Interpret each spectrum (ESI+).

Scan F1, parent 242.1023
strong (>30%): 98.0965 [C6H12N+] 153.0659 171.0765 179.0706 [C10H11O3+ (loss of CH5NO2)] 207.0655 [C11H11O4+ (loss of H2O + NH3)] 225.0871
medium (5-30%): 95.0492 [C6H7O+] 152.0706 [C8H10NO2+ (loss of C3H6O3)] 161.0599 [C10H9O2+ (loss of CH7NO3)] 180.0665 [C9H10NO3+ (loss of C2H6O2)] 196.0975 [C10H14NO3+ (loss of CH2O2)] 224.0920 [C11H14NO4+ (loss of H2O)] 225.0759 [C11H13O5+ (loss of NH3)] 242.1022 [C11H16NO5+ precursor]
Result: Ion formula C11H16NO5+; adduct and structure open. (p = 0.95). Retention 49 s.

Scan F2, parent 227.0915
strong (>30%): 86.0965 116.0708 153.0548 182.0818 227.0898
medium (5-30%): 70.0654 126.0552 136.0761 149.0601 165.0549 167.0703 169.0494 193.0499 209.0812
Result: Neutral losses: H2O to 209.0812, C2H4O2 to 167.0703. By mass alone: 153.0548 C8H9O3+, 136.0761 C8H10NO+, 116.0708 C5H10NO2+, 70.0654 C4H8N+. No confident formula. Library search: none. Retention 56 s.

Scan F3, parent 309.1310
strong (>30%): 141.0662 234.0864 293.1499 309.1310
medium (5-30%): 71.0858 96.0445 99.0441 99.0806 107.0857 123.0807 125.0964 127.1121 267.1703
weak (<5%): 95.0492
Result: Ion C14H22NaO6+, likely [M+Na]+ of C14H22O6; structure open. Retention 157 s.

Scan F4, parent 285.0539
strong (>30%): 188.0710 [C11H10NO2+ (loss of H3NO3S)]
medium (5-30%): 70.0655 [C4H8N+] 124.0871 125.0712 [C6H9N2O+] 146.0603 [C9H8NO+] 159.0919 [C10H11N2+] 189.0743 205.0976 [C11H13N2O2+ (loss of SO3)] 266.1862
weak (<5%): 107.0604 [C6H7N2+] 183.1134 248.1759 259.0745 267.1901
Result: Tentatively 3-(1H-indol-3-yl)-2-(sulfoamino)propanoic acid, O=C(O)C(Cc1c[nH]c2ccccc12)NS(=O)(=O)O (C11H12N2O5S, [M+H]+). (p = 0.67). Retention 43 s.
Candidates for C11H12N2O5S [M+H]+, with the chance of each: 3-(1H-indol-3-yl)-2-(sulfoamino)propanoic acid, O=C(O)C(Cc1c[nH]c2ccccc12)NS(=O)(=O)O (67%); not listed (33%)

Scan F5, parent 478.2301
strong (>30%): 89.0598 [C4H9O2+] 133.0862 [C6H13O3+]
medium (5-30%): 87.0441 [C4H7O2+] 90.0631 97.0285 [C5H5O2+] 107.0492 [C7H7O+] 115.0392 [C5H7O3+] 133.0499 [C5H9O4+] 134.0895 177.1124 [C8H17O4+] 178.1157
weak (<5%): 69.0338 [C4H5O+] 149.0599 [C9H9O2+] 149.0963 [C10H13O+]
Result: [M+NH4]+ of C21H32O11; a weak lead is CC(CCc1ccc(O)cc1)OC1OC(COC2OCC(O)(CO)C2O)C(O)C(O)C1O or something close to it. (p = 0.69). Retention 153 s.
Candidates for C21H32O11 [M+NH4]+, with the chance of each: CC(CCc1ccc(O)cc1)OC1OC(COC2OCC(O)(CO)C2O)C(O)C(O)C1O (21%); not listed (79%)

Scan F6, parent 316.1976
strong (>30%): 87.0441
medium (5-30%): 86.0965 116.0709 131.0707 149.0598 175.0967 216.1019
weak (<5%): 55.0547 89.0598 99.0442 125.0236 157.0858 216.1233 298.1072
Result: By mass alone: 116.0709 C5H10NO2+, 87.0441 C4H7O2+, 86.0965 C5H12N+. No confident formula. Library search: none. Retention 98 s.

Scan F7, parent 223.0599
strong (>30%): 165.0547 [C9H9O3+ (loss of C2H2O2)]
medium (5-30%): 55.0547 [C4H7+] 70.0654 84.0445 101.0598 116.0708 121.0286 [C7H5O2+] 126.0552 166.0580
weak (<5%): 207.1128 208.0971
Result: Tentative composition C11H11O5+. Another ion of the same compound would help confirm this. (p = 0.52). Retention 45 s.

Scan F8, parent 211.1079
strong (>30%): 150.0915 [C9H12NO+ (loss of CH3NO2)] 193.1340
medium (5-30%): 81.0337 [C5H5O+] 99.0441 [C5H7O2+] 105.0336 [C7H5O+] 149.0598 [C9H9O2+ (loss of CH6N2O)] 167.0702 [C9H11O3+ (loss of CH4N2)] 168.1020 [C9H14NO2+ (loss of HNCO)] 176.0709 [C10H10NO2+ (loss of H2O + NH3)] 193.0500 193.0976 [C10H13N2O2+ (loss of H2O)] 194.0817 [C10H12NO3+ (loss of NH3)] 194.1292 211.1078 [C10H15N2O3+ precursor]
Result: Ion C10H15N2O3+, likely [M+H]+ of C10H14N2O3; structure open. (p = 0.89). Retention 128 s.

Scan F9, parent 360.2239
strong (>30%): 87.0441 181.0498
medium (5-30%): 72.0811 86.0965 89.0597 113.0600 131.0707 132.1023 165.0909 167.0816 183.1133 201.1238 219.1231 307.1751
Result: By mass alone: 167.0816 C8H11N2O2+, 132.1023 C6H14NO2+, 131.0707 C6H11O3+, 113.0600 C6H9O2+, 89.0597 C4H9O2+, 87.0441 C4H7O2+, 86.0965 C5H12N+, 72.0811 C4H10N+. No confident formula. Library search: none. Retention 130 s.

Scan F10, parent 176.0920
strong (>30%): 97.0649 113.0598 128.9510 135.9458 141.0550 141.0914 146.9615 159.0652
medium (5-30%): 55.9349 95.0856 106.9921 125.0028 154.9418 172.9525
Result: Ion formula C7H14NO4+; adduct and structure open. Some main peaks are unassigned, so the spectrum may be mixed. Retention 49 s.

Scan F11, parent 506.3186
strong (>30%): 87.0442 [C4H7O2+] 89.0598 [C4H9O2+]
medium (5-30%): 70.0654 72.0811 86.0965 113.0599 [C6H9O2+] 131.0707 [C6H11O3+] 133.0862 [C6H13O3+] 137.0238 [C7H5O3+] 177.1125 [C8H17O4+] 189.0551 [C11H9O3+] 219.1225 [C10H19O5+] 257.0815 290.1027
Result: Tentative composition C21H48NO12+. (p = 0.69). Retention 158 s.

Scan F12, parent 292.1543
strong (>30%): 58.0656 [C3H8N+] 81.0336 [C5H5O+] 292.1539 [C16H22NO4+ precursor]
medium (5-30%): 70.0653 [C4H8N+] 84.0809 [C5H10N+] 99.0440 [C5H7O2+] 111.0442 [C6H7O2+] 150.0916 [C9H12NO+] 170.9141 188.9246 250.8802 268.8914 274.1435 [C16H20NO3+ (loss of H2O)] 275.1025
Result: Ion C16H22NO4+, likely [M+H]+ of C16H21NO4; structure open. (p = 0.73). Retention 39 s.

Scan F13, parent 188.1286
strong (>30%): 109.1014 [C8H13+ (loss of CH5NO3)] 146.0603
medium (5-30%): 67.0546 [C5H7+] 81.0701 [C6H9+] 84.0445 [C4H6NO+] 86.0965 [C5H12N+] 88.0394 [C3H6NO2+] 130.0501 [C5H8NO3+ (loss of C4H10)] 141.0914 [C8H13O2+ (loss of CH5NO)] 142.0866 [C7H12NO2+ (loss of C2H6O)] 153.0547 153.0911 [C9H13O2+ (loss of H2O + NH3)] 162.0552 170.1176 [C9H16NO2+ (loss of H2O)]
Result: Tentative composition C9H18NO3+. (p = 0.59). Retention 45 s.
Candidates for C9H17NO3 [M+H]+, with the chance of each: 8-amino-7-oxononanoic acid, CC(N)C(=O)CCCCCC(=O)O (14%); not listed (86%)

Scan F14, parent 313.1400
strong (>30%): 103.0390 [C4H7O3+] 208.0970 [C11H14NO3+] 236.0920 [C12H14NO4+ (loss of C2H7NO2)] 260.0917 [C14H14NO4+ (loss of 2 H2O + NH3)] 278.1025 [C14H16NO5+ (loss of H2O + NH3)]
medium (5-30%): 89.0597 [C4H9O2+] 149.0598 [C9H9O2+] 151.0391 [C8H7O3+] 192.1020 [C11H14NO2+] 217.0970 [C12H13N2O2+ (loss of C2H8O4)] 218.0814 [C12H12NO3+ (loss of C2H9NO3)] 235.1079 [C12H15N2O3+ (loss of C2H6O3)] 250.1075 [C13H16NO4+ (loss of CH5NO2)] 253.1181 [C12H17N2O4+ (loss of C2H4O2)]
Result: Ion C14H21N2O6+, likely [M+NH4]+ of C14H17NO6; structure open. (p = 0.76). Retention 112 s.

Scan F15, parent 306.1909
strong (>30%): 98.0965 [C6H12N+] 111.0443 [C6H7O2+] 159.0917
medium (5-30%): 72.0811 [C4H10N+] 87.0440 [C4H7O2+] 100.0757 [C5H10NO+] 121.0287 [C7H5O2+] 123.0442 [C7H7O2+] 163.0391 [C9H7O3+] 203.0821 225.0639 273.0969 288.1235 289.1186
Result: Tentative composition C14H28NO6+. This scan alone may not settle the call. (p = 0.79). Retention 48 s.
Candidates for C14H27NO6 [M+H]+, with the chance of each: amiprilose, CN(C)CCCOC1C(C(O)CO)OC2OC(C)(C)OC21 (10%); not listed (90%)

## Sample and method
Organism: Homo sapiens
Instrument: Q Exactive
Study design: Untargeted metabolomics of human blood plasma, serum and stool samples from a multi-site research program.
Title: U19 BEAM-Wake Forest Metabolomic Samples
Keywords: Serum, Plasma, Fecal
Accession: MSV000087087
